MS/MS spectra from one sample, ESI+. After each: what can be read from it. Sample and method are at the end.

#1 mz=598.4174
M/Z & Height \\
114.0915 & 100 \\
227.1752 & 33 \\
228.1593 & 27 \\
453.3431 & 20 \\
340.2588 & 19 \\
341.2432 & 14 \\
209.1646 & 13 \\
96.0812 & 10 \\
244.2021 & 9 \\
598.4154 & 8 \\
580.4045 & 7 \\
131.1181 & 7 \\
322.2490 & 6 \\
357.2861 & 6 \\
C30H56N5O7+; most likely C30H55N5O7 as [M+H]+. No structure assigned. Class: Fatty Acyls. Confidence 0.82. Elutes at 248 s.
Peaks: 96.0812: C6H10N+; 114.0915: C6H12NO+; 131.1181: C6H15N2O+; 209.1646: C12H21N2O+; 227.1752: C12H23N2O2+; 228.1593: C12H22NO3+; 244.2021: C12H26N3O2+; 322.2490: C18H32N3O2+; 341.2432: C16H31N5O3+•; 357.2861: C18H37N4O3+; 598.4154: C30H56N5O7+ (precursor)
Ranked candidates for C30H55N5O7 [M+H]+: NC(=O)CCCCCNC(=O)CCCCCNC(=O)CCCCCNC(=O)CCCCCNC(=O)CCCCC(=O)O (in silico) 10%; none of these 90%

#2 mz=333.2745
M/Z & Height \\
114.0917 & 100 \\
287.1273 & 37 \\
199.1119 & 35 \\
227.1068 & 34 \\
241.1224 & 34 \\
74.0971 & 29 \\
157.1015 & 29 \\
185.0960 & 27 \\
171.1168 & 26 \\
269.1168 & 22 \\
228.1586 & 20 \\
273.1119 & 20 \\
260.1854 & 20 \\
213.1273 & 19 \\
Small ions: 114.0917 C6H12NO+, 74.0971 C4H12N+. No confident formula. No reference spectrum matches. Elutes at 248 s.

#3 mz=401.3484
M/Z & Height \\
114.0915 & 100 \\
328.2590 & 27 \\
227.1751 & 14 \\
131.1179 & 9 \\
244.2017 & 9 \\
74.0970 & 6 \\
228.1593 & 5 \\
Small ions: 131.1179 C6H15N2O+, 114.0915 C6H12NO+, 74.0970 C4H12N+. Formula candidates: C21H45N4O3+ (score 0.14, explains 55%). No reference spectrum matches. Elutes at 248 s.

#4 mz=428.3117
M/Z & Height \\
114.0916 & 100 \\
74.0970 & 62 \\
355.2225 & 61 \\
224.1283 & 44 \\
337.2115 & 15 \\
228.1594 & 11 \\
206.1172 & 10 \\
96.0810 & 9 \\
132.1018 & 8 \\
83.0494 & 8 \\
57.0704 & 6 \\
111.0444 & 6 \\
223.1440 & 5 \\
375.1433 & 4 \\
Tentative composition C22H42N3O5+. Confidence 0.57. Elutes at 248 s.
Peaks: 57.0704: C4H9+; 74.0970: C4H12N+; 83.0494: C5H7O+; 96.0810: C6H10N+; 111.0444: C6H7O2+; 114.0916: C6H12NO+; 132.1018: C6H14NO2+; 206.1172: C12H16NO2+; 223.1440: C12H19N2O2+; 224.1283: C12H18NO3+; 228.1594: C12H22NO3+

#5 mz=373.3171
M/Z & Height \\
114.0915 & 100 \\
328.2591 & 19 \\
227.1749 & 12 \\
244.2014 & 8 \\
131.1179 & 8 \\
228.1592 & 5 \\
Neutral losses: C2H7N to 328.2591. Small ions: 131.1179 C6H15N2O+, 114.0915 C6H12NO+. Formula candidates: C19H41N4O3+ (score 0.18, explains 62%). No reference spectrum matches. Elutes at 248 s.

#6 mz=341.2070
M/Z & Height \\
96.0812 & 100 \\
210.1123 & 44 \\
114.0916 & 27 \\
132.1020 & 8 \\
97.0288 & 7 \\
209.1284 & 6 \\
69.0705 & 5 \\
C17H29N2O5+; most likely C17H28N2O5 as [M+H]+. No structure assigned. Confidence 0.88. Elutes at 250 s.
Peaks: 69.0705: C5H9+; 96.0812: C6H10N+; 97.0288: C5H5O2+; 114.0916: C6H12NO+; 132.1020: C6H14NO2+; 209.1284: C11H17N2O2+; 210.1123: C11H16NO3+
Ranked candidates for C17H28N2O5 [M+H]+: CC(=O)C=CC(=O)NCCCCCC(=O)NCCCCCC(=O)O (in silico) 17%; none of these 83%

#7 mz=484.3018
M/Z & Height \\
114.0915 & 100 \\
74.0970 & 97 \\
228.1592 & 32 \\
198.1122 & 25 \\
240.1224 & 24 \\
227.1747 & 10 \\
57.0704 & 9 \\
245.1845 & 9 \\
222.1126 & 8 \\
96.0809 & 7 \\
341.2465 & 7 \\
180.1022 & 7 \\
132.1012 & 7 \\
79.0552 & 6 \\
Tentative composition C24H42N3O7+. Confidence 0.70. Elutes at 251 s.
Peaks: 57.0704: C4H9+; 74.0970: C4H12N+; 79.0552: C6H7+; 96.0809: C6H10N+; 114.0915: C6H12NO+; 180.1022: C10H14NO2+; 198.1122: C10H16NO3+; 222.1126: C12H16NO3+; 228.1592: C12H22NO3+

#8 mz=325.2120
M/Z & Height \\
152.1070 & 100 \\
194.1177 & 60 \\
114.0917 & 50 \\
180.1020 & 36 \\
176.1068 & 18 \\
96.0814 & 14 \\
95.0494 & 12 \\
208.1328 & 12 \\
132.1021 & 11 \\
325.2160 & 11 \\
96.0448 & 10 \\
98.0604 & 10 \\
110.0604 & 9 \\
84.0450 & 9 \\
C17H29N2O4+; most likely C17H28N2O4 as [M+H]+. No structure assigned. Confidence 0.76. Elutes at 254 s.
Peaks: 84.0450: C4H6NO+; 95.0494: C6H7O+; 96.0448: C5H6NO+; 96.0814: C6H10N+; 98.0604: C5H8NO+; 110.0604: C6H8NO+; 114.0917: C6H12NO+; 132.1021: C6H14NO2+; 152.1070: C9H14NO+; 176.1068: C11H14NO+; 180.1020: C10H14NO2+; 194.1177: C11H16NO2+; 208.1328: C12H18NO2+; 325.2160: C17H29N2O4+ (precursor)
Ranked candidates for C17H28N2O4 [M+H]+: C#CCCC(=O)NCCCCCC(=O)NCCCCCC(=O)O (in silico) 10%; none of these 90%

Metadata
Source given for the study: environmental samples
Mass spectrometer: Q Exactive
Preparation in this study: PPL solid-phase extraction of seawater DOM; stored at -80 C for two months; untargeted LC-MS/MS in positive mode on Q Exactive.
Sample metadata: material: seawater dissolved organic matter (PPL extract); depth: 5m; time: start (T0); method: LC-MS/MS positive mode, Q Exactive; setting: shipboard incubation experiment
Project: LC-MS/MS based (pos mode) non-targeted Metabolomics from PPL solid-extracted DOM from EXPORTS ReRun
Keywords: dom, EXPORTS, Marine Metabolomics
